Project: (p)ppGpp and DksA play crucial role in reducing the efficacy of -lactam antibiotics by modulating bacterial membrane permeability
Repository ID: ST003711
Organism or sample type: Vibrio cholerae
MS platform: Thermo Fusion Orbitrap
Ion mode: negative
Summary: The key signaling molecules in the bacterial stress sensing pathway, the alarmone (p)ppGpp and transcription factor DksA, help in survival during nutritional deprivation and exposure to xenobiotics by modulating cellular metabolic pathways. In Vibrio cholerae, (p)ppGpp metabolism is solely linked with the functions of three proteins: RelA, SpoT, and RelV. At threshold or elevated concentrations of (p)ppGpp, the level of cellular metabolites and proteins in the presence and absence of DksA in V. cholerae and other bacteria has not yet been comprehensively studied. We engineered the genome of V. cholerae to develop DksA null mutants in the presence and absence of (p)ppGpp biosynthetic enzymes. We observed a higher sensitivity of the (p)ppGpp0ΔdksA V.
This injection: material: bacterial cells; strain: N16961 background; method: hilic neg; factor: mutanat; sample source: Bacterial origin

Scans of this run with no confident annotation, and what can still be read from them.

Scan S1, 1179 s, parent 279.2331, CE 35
strong (>30%): 59.0135 [C2H3O2-] 279.2327 [C18H31O2- (precursor)]
medium (5-30%): 63.0793 73.0445 80.0269 [C5H4O-•] 149.9841 150.0090 232.2292 271.0481
Interpretation: Tentative composition C18H31O2-. Estimated probability 0.65. The spectrum may be mixed.

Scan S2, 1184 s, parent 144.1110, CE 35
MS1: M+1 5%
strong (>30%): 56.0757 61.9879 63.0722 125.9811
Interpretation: Tentative composition C8H15O2-. What was isolated is the M+1 isotope of that ion.

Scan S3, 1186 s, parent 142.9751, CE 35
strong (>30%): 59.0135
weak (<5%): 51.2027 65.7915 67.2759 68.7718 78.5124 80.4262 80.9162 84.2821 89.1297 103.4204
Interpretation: Tentative composition C2H4ClO5-. Another ion of the same compound would help confirm this. Estimated probability 0.81. The spectrum may be mixed.

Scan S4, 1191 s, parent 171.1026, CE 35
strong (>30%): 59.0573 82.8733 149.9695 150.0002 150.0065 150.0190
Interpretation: Tentative composition C9H15O3-. Some main peaks are unassigned, so the spectrum may be mixed. The spectrum may be mixed.

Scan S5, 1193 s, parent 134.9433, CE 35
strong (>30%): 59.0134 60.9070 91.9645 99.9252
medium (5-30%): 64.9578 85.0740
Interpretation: Likely inorganic or metal-containing ion. Estimated probability 0.65. The spectrum may be mixed.

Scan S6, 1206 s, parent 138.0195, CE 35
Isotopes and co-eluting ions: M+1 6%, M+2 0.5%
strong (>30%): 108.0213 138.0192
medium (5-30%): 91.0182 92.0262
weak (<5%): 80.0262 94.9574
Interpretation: C6H4NO3-; most likely C6H5NO3 as [M-H]-. No structure assigned.

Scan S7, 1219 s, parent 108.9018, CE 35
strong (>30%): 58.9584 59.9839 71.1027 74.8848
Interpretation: Likely inorganic or metal-containing ion. Estimated probability 0.65.

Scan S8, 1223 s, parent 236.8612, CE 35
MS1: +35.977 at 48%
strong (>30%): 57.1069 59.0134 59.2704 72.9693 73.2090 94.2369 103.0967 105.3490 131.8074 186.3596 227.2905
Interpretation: Likely inorganic or metal-containing ion. A better scan would help confirm this. Estimated probability 0.78.

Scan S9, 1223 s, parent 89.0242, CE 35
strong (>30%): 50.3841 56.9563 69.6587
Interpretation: The ion is C3H5O3-. May be an in-source fragment. Some main peaks are unassigned, so the spectrum may be mixed.

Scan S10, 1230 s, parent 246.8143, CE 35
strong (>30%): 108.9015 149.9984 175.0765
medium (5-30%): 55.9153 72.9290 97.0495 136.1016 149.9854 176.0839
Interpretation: Likely inorganic or metal-containing ion. A better scan would help confirm this. Estimated probability 0.78. The spectrum may be mixed.

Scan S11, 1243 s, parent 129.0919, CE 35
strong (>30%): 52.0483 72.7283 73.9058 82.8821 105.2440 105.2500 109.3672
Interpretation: Tentative composition C7H13O2-. Some main peaks are unassigned, so the spectrum may be mixed.

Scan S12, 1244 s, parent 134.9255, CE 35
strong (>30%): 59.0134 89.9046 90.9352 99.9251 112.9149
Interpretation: Likely inorganic or metal-containing ion. Estimated probability 0.65. The spectrum may be mixed.

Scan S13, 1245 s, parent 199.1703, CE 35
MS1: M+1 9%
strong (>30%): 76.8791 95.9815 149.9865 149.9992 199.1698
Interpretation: Tentative composition C12H23O2-. Some main peaks are unassigned, so the spectrum may be mixed.

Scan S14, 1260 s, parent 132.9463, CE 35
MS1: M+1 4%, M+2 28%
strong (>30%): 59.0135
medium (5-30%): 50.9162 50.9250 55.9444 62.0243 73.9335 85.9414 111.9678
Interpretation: Likely inorganic or metal-containing ion. Estimated probability 0.65.

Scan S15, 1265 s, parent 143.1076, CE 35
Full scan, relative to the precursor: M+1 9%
strong (>30%): 59.0135 [C2H3O2- (C6H12 lost)] 143.1074 [C8H15O2- (precursor)]
weak (<5%): 68.5961 75.2472 92.8346 118.1737
Interpretation: C8H15O2-; most likely C8H16O2 as [M-H]-. No structure assigned. A better scan would help confirm this. Estimated probability 0.77.
Ranked candidates for C8H16O2 [M-H]-: 0.22 Hexyl acetate, CCCCCCOC(C)=O; 0.78 not listed

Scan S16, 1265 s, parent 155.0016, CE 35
strong (>30%): 59.0135 [C2H3O2- (CH4O3S lost)]
weak (<5%): 76.9696 94.9802
Interpretation: Tentative composition C3H7O5S-. The call may need more than this one scan. Estimated probability 0.83.
Ranked candidates for C3H8O5S [M-H]-: 0.45 LLQ, O=S(=O)(O)CC(O)CO; 0.03 2,2-dihydroxypropane-1-sulfonic acid, CC(O)(O)CS(=O)(=O)O; 0.52 not listed

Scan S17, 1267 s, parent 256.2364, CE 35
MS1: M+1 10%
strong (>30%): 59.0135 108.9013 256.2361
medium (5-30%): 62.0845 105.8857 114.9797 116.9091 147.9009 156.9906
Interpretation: The ion is C16H31O2-. What was isolated is the M+1 isotope of that ion. Estimated probability 0.96.

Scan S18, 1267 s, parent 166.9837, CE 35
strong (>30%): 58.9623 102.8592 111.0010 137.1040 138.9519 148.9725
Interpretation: Likely inorganic or metal-containing ion. Estimated probability 0.65.

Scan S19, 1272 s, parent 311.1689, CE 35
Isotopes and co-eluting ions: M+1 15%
strong (>30%): 183.0117 [C8H7O3S-] 311.1681 [C17H27O3S- (precursor)]
medium (5-30%): 83.9705 110.8983 148.0145 184.0195 [C8H8O3S-•] 199.0427 [C9H11O3S-] 213.0663 239.7310 258.2424 266.2076 299.0819
Interpretation: Tentative composition C17H27O3S-. Estimated probability 0.55.
Ranked candidates for C17H28O3S [M-H]-: 0.16 4-undecan-3-ylbenzenesulfonic acid, CCCCCCCCC(CC)c1ccc(S(=O)(=O)O)cc1; 0.09 4-undecylbenzenesulfonic acid, CCCCCCCCCCCc1ccc(S(=O)(=O)O)cc1; 0.07 C11-LAS, CCCCCCC(CCCC)c1ccc(S(=O)(=O)O)cc1; 0.04 4-undecan-2-ylbenzenesulfonic acid, CCCCCCCCCC(C)c1ccc(S(=O)(=O)O)cc1; 0.64 not listed

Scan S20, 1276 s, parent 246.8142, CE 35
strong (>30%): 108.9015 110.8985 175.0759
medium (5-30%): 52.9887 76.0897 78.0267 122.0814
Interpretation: Likely inorganic or metal-containing ion. A better scan would help confirm this. Estimated probability 0.78. The spectrum may be mixed.

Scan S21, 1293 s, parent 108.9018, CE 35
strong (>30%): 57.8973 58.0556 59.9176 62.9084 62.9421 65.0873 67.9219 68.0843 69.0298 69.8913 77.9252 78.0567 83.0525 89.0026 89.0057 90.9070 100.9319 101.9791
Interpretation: Likely inorganic or metal-containing ion. Estimated probability 0.65.

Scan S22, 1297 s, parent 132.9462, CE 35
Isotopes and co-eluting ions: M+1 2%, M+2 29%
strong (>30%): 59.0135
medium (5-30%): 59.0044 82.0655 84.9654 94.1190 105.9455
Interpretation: Unknown.

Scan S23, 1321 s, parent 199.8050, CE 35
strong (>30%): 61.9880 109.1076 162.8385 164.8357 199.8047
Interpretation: Likely inorganic or metal-containing ion. Estimated probability 0.80.

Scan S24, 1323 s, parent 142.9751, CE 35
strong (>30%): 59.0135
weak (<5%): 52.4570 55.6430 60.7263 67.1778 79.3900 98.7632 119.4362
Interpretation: Tentative composition C2H4ClO5-. Another ion of the same compound would help confirm this. Estimated probability 0.87. The spectrum may be mixed.

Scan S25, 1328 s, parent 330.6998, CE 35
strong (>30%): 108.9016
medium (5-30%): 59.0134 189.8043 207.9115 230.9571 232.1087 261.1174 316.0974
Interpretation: Likely inorganic or metal-containing ion. A better scan would help confirm this. Estimated probability 0.78.
